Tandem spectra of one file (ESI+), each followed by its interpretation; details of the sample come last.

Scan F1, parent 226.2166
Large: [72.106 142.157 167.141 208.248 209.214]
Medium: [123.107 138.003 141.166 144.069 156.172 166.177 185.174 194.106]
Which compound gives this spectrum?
Tentative composition C14H28NO+. This ion alone may not settle the call. Much of the strong signal is not assigned to this ion. It comes off at 238 s.

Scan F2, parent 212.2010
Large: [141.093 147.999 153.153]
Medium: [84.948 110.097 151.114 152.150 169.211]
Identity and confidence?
Tentative composition C13H26NO+. A better scan would help confirm this. Much of the strong signal is not assigned to this ion. It comes off at 232 s.

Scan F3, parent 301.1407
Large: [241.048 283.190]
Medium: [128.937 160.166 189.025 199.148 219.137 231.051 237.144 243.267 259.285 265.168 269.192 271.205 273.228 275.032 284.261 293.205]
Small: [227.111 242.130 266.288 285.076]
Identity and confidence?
Ion formula C16H22NaO4+; adduct and structure open. This ion alone may not settle the call. Much of the strong signal is not assigned to this ion. It comes off at 222 s.

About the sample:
Acquired on: LTQ Velos ETD
This injection: method: LC-MS/MS lipidomics, positive mode; run type: blank
Data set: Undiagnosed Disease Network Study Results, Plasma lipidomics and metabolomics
